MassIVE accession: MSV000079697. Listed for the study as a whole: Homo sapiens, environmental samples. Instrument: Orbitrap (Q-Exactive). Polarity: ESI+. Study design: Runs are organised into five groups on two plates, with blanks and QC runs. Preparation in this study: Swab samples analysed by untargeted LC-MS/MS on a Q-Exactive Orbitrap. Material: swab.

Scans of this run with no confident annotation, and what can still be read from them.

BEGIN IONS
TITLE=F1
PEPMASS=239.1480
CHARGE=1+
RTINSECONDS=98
89.060 100 C4H9O2+
95.050 10
95.087 9
99.045 11
133.086 39
194.944 19
195.123 34 C8H19O5+ (loss of C2H4O)
217.019 10
217.960 18
239.150 11 C10H23O6+ precursor
END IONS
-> Likely pentaethylene glycol, OCCOCCOCCOCCOCCO (C10H22O6, [M+H]+). Likely class: Organooxygen compounds. Estimated probability 0.71.
Ranked candidates for C10H22O6 [M+H]+: pentaethylene glycol, OCCOCCOCCOCCOCCO, p=71%; not listed, p=29%

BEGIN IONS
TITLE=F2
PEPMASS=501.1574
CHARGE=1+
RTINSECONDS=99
137.060 15 C8H9O2+
138.064 1
140.070 5
150.036 1
272.870 1
317.088 3 C13H17O9+
369.121 1
396.335 1
471.112 1 C18H24NaO13+ (loss of C2H6)
501.157 100 C20H30NaO13+ precursor
END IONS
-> [M+Na]+ of C20H30O13; a weak lead is Kelampayoside A, COc1cc(OC2OC(COC3OCC(O)(CO)C3O)C(O)C(O)C2O)cc(OC)c1OC or something close to it. This scan alone may not settle the call. Estimated probability 0.58.
Ranked candidates for C20H30O13 [M+Na]+: Kelampayoside A, COc1cc(OC2OC(COC3OCC(O)(CO)C3O)C(O)C(O)C2O)cc(OC)c1OC, p=9%; COc1cc(OC2OC(COC3OCC(O)C(O)C3O)C(O)C(O)C2O)cc(OC)c1OC, p=5%; not listed, p=86%

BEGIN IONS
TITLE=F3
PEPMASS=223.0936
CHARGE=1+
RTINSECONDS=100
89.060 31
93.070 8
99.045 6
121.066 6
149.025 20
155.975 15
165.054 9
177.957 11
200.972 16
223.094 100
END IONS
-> Best ion formula, uncertain: C10H16NaO4+.

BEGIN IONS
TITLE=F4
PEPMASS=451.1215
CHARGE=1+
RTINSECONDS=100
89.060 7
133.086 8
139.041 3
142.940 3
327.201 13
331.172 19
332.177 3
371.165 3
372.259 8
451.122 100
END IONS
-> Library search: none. No formula scored well. Mass differences fit SO3 to 371.165. By mass alone: 89.060 C4H9O2+. Possible markers: 89.060 (polyethylene glycol unit).

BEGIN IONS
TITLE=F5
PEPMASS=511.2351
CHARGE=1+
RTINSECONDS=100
140.068 4
349.143 3
349.183 62 C14H30NaO8+
350.187 11
511.235 100 C20H40NaO13+ precursor
END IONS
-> C20H40NaO13+; most likely C20H40O13 as [M+Na]+. No structure assigned. Another ion of the same compound would help confirm this. Estimated probability 0.75.

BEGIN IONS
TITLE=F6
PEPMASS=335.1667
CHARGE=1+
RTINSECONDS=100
291.111 4
303.141 100 C12H24NaO7+ (loss of CH4O)
304.144 19
335.167 51 C13H28NaO8+ precursor
END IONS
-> Best ion formula, uncertain: C13H28NaO8+. Another ion of the same compound would help confirm this. Estimated probability 0.61.

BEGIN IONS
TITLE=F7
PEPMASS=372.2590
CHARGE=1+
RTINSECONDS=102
86.097 16
89.060 100 C4H9O2+
101.060 23 C5H9O2+
133.086 74
140.068 19
145.086 15 C7H13O3+
177.112 16
257.186 13
327.201 33 C14H31O8+ (loss of C2H7N)
357.212 46
END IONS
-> C16H38NO8+; most likely C16H34O8 as [M+NH4]+. No structure assigned. Likely class: Organooxygen compounds. Estimated probability 0.81.
Ranked candidates for C16H34O8 [M+NH4]+: CCOCCOCCOCCOCCOCCOCCOCCO, p=30%; CCC(O)COCCOCCOCCOCCOCCOCCO, p=5%; not listed, p=65%

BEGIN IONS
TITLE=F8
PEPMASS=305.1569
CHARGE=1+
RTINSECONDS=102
95.086 3 C7H11+
123.044 1 C7H7O2+
185.117 23 C10H17O3+
186.120 6
305.157 100 C12H26NaO7+ precursor
END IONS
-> Tentatively Hexaethylene glycol, OCCOCCOCCOCCOCCOCCO (C12H26O7, [M+Na]+). Likely class: Organooxygen compounds. Another ion of the same compound would help confirm this. Estimated probability 0.66.

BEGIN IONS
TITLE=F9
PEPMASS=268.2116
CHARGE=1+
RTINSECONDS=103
89.060 99 C4H9O2+
103.076 45 C5H11O2+
107.072 11
133.086 20
147.101 34 C7H15O3+
165.112 11 C7H17O4+
223.154 100 C10H23O5+ (loss of C2H7N)
224.161 13
251.129 9
253.168 23
END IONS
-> C12H30NO5+; most likely C12H26O5 as [M+NH4]+. No structure assigned. Likely class: Organooxygen compounds. Estimated probability 0.84.

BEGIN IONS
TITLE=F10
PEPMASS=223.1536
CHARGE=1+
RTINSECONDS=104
89.060 100 C4H9O2+
99.046 10
103.076 43 C5H11O2+
147.102 19 C7H15O3+ (loss of C3H8O2)
149.025 13
155.974 14
177.956 10
200.975 14
201.046 10
223.154 9 C10H23O5+ precursor
END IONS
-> C10H23O5+; most likely C10H22O5 as [M+H]+. No structure assigned. This scan alone may not settle the call. Estimated probability 0.91.
Ranked candidates for C10H22O5 [M+H]+: CC(O)COC(C)COCCOCCO (in silico), p=8%; Tetraglyme, COCCOCCOCCOCCOC, p=3%; not listed, p=89%

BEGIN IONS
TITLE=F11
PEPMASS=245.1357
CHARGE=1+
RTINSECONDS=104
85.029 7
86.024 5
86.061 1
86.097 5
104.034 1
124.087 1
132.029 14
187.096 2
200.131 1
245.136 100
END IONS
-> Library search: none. No formula scored well. By mass alone: 124.087 C6H10N3+.

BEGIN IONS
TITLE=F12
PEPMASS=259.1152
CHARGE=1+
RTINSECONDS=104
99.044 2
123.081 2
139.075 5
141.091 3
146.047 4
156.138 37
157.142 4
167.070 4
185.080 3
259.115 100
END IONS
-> Best ion formula, uncertain: C10H20NaO6+. May be an in-source fragment.

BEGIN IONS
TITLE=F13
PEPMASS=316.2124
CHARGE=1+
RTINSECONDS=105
87.044 11 C4H7O2+
102.092 100 C5H12NO+
103.095 6
123.117 22 C9H15+
194.057 8
197.081 8
209.081 7
259.114 6
263.090 6
316.211 56 C16H30NO5+ precursor
END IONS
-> C16H30NO5+; most likely C16H29NO5 as [M+H]+. No structure assigned. Estimated probability 0.79.
Ranked candidates for C16H29NO5 [M+H]+: CC1(C)CC(OC(=O)CCCC(=O)O)CC(C)(C)N1CCO (in silico), p=13%; COC(=O)CCC(=O)OCCN1C(C)(C)CC(O)CC1(C)C, p=3%; not listed, p=84%

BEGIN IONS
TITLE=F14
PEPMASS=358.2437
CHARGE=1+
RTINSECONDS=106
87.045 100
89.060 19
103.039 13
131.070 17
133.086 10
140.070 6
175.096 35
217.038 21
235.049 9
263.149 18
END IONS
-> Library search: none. No formula scored well. By mass alone: 131.070 C6H11O3+, 103.039 C4H7O3+, 89.060 C4H9O2+, 87.045 C4H7O2+. Possible markers: 89.060 (polyethylene glycol unit).

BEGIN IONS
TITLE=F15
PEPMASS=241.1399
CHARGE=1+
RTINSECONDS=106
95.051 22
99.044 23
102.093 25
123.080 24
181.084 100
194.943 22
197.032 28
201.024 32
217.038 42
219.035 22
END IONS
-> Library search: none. No formula scored well.

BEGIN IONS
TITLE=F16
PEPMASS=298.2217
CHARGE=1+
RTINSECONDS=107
89.060 100 C4H9O2+
103.076 32 C5H11O2+
133.086 72
147.101 14 C7H15O3+
177.112 24
194.057 19
195.122 15 C8H19O5+
253.164 64 C11H25O6+ (loss of C2H7N)
283.175 48
298.222 17 C13H32NO6+ precursor
END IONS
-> C13H32NO6+; most likely C13H28O6 as [M+NH4]+. No structure assigned. Estimated probability 0.82.

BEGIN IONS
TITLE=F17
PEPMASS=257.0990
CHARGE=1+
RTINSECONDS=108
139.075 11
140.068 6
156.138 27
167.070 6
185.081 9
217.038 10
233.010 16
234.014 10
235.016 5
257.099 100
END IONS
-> Best ion formula, uncertain: C10H18NaO6+. Another ion of the same compound would help confirm this.

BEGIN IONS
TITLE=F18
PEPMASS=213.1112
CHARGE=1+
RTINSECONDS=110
107.049 39 C7H7O+
111.081 9 C7H11O+
135.080 20 C9H11O+ (loss of C2H6O3)
163.075 40 C10H11O2+ (loss of CH6O2)
167.070 100 C9H11O3+ (loss of C2H6O)
168.073 11
168.104 10
175.096 19 C8H15O4+ (loss of C3H2)
195.104 24
213.114 14 C11H17O4+ precursor
END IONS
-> Tentatively 4-(3-hydroxypropyl)-2,6-dimethoxyphenol, COc1cc(CCCO)cc(OC)c1O (C11H16O4, [M+H]+). Likely class: Phenols. Estimated probability 0.64.
Ranked candidates for C11H16O4 [M+H]+: 4-(3-hydroxypropyl)-2,6-dimethoxyphenol, COc1cc(CCCO)cc(OC)c1O, p=64%; not listed, p=36%

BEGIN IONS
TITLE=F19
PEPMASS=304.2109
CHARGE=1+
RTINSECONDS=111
95.086 11 C7H11+
185.117 100 C10H17O3+
186.121 13
187.133 66 C10H19O3+
304.211 33 C15H30NO5+ precursor
END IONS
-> Best ion formula, uncertain: C15H30NO5+. This scan alone may not settle the call. Estimated probability 0.60.

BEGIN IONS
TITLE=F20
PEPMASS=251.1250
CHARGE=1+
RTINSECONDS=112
89.060 14 C4H9O2+
91.055 45 C7H7+
103.076 9 C5H11O2+
125.061 10
143.070 32 C7H11O3+
158.118 16
161.081 14 C7H13O4+ (loss of C5H7Na)
173.081 15 C8H13O4+ (loss of C4H7Na)
217.107 72
251.125 100 C12H20NaO4+ precursor
END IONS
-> C12H20NaO4+; most likely C12H20O4 as [M+Na]+. No structure assigned. This scan alone may not settle the call. Estimated probability 0.89.

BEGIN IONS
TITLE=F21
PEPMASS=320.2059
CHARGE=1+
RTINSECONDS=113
83.086 5 C6H11+
201.112 100 C10H17O4+
202.115 13
320.207 31 C15H30NO6+ precursor
END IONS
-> Best ion formula, uncertain: C15H30NO6+. Another ion of the same compound would help confirm this. Estimated probability 0.73.

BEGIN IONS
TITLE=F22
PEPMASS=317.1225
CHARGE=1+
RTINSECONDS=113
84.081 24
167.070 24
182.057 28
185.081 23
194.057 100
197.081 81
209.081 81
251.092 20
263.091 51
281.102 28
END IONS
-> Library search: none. No formula scored well. Mass differences fit 2 H2O to 281.102, 3 H2O to 263.091, C5H8O4 to 185.081. By mass alone: 84.081 C5H10N+. Possible markers: 84.081 (lysine or pipecolate immonium).

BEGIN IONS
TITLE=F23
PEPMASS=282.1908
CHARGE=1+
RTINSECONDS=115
87.045 5 C4H7O2+
89.060 100 C4H9O2+
90.063 5
101.060 4
133.086 49
177.112 26
261.011 4
265.140 3
279.020 12
282.191 36 C12H28NO6+ precursor
END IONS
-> Likely 18-Crown-6, C1COCCOCCOCCOCCOCCO1 (C12H24O6, [M+NH4]+). Likely class: Organooxygen compounds. Estimated probability 0.78.
Ranked candidates for C12H24O6 [M+NH4]+: 18-Crown-6, C1COCCOCCOCCOCCOCCO1, p=78%; not listed, p=22%

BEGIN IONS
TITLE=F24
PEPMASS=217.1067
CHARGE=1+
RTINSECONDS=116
83.050 13 C5H7O+
89.060 10 C4H9O2+
101.060 15 C5H9O2+
111.044 54 C6H7O2+
129.055 19 C6H9O3+ (loss of C4H8O2)
155.070 88 C8H11O3+ (loss of C2H6O2)
173.081 93 C8H13O4+ (loss of C2H4O)
198.149 14
199.096 11 C10H15O4+ (loss of H2O)
217.106 100 C10H17O5+ precursor
END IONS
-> [M+H]+ of C10H16O5; a weak lead is Lactone G (AA-DEG), O=C1CCCCC(=O)OCCOCCO1 or something close to it. Estimated probability 0.62.
Ranked candidates for C10H16O5 [M+H]+: Lactone G (AA-DEG), O=C1CCCCC(=O)OCCOCCO1, p=31%; not listed, p=69%

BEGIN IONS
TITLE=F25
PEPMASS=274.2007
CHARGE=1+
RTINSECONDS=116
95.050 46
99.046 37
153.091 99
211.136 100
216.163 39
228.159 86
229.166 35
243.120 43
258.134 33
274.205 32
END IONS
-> Best ion formula, uncertain: C14H28NO4+. This scan alone may not settle the call.

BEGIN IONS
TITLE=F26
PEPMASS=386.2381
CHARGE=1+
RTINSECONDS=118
87.045 4 C4H7O2+
89.060 100 C4H9O2+
133.086 74
177.112 23
221.138 4
283.174 4
322.248 4
327.201 3
340.259 7
371.227 36
END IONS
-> C16H36NO9+; most likely C16H32O9 as [M+NH4]+. No structure assigned. This scan alone may not settle the call. Estimated probability 0.88.
Ranked candidates for C16H32O9 [M+NH4]+: CCOC(=O)COCCOCCOCCOCCOCCOCCO, p=10%; not listed, p=90%

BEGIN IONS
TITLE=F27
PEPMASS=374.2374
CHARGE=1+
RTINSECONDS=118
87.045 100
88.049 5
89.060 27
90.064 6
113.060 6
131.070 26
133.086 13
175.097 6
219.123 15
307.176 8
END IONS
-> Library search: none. No formula scored well. By mass alone: 131.070 C6H11O3+, 113.060 C6H9O2+, 89.060 C4H9O2+, 87.045 C4H7O2+. Possible markers: 89.060 (polyethylene glycol unit).

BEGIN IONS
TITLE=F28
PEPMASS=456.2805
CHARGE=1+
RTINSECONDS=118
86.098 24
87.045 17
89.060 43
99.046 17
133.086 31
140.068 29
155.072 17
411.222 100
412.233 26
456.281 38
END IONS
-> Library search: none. No formula scored well. By mass alone: 89.060 C4H9O2+. Possible markers: 89.060 (polyethylene glycol unit).

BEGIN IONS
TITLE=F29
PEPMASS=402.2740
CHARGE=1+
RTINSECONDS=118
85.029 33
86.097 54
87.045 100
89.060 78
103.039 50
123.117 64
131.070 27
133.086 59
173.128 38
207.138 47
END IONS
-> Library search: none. No formula scored well. By mass alone: 131.070 C6H11O3+, 123.117 C9H15+, 103.039 C4H7O3+, 89.060 C4H9O2+, 87.045 C4H7O2+, 86.097 C5H12N+, 85.029 C4H5O2+. Possible markers: 89.060 (polyethylene glycol unit), 86.097 (leucine or isoleucine immonium).

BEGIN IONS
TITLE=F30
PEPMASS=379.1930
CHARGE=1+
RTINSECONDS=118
136.077 3
139.051 3
207.067 3
347.129 5
347.167 95 C14H28NaO8+ (loss of CH4O)
348.171 18
361.186 3
363.195 3
379.193 100 C15H32NaO9+ precursor
END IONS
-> C15H32NaO9+; most likely C15H32O9 as [M+Na]+. No structure assigned. Another ion of the same compound would help confirm this. Estimated probability 0.84.

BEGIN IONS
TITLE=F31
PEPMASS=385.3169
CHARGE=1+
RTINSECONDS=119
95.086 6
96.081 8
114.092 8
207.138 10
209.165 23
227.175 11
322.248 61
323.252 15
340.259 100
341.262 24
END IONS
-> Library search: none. Ranked ion formulas (unconfirmed): C20H41N4O3+, score 0.19. Mass differences fit C2H7N to 340.259. By mass alone: 114.092 C6H12NO+, 96.081 C6H10N+, 95.086 C7H11+.

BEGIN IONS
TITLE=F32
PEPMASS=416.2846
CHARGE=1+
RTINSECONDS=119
89.060 100 C4H9O2+
90.063 5
133.086 85
134.089 7
177.112 33
221.138 5 C10H21O5+
283.175 5 C12H27O7+
371.227 61 C16H35O9+ (loss of C2H7N)
372.231 13
416.285 15 C18H42NO9+ precursor
END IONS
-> C18H42NO9+; most likely C18H38O9 as [M+NH4]+. No structure assigned. Likely class: Organooxygen compounds. Estimated probability 0.84.
Ranked candidates for C18H38O9 [M+NH4]+: 3,6,9,12,15,18,21,24-octaoxahexacosan-1-ol, CCOCCOCCOCCOCCOCCOCCOCCOCCO, p=41%; not listed, p=59%

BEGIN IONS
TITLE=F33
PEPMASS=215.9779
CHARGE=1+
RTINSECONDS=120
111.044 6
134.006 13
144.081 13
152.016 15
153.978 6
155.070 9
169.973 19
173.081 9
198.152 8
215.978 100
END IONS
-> Likely 2-Benzothiazolesulfonic acid, O=S(=O)(O)c1nc2ccccc2s1 (C7H5NO3S2, [M+H]+).

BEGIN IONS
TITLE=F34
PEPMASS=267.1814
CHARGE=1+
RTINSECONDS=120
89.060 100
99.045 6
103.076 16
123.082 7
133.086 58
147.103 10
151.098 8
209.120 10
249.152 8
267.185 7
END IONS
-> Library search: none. No formula scored well. By mass alone: 151.098 C7H11N4+, 103.076 C5H11O2+, 89.060 C4H9O2+. Possible markers: 89.060 (polyethylene glycol unit).
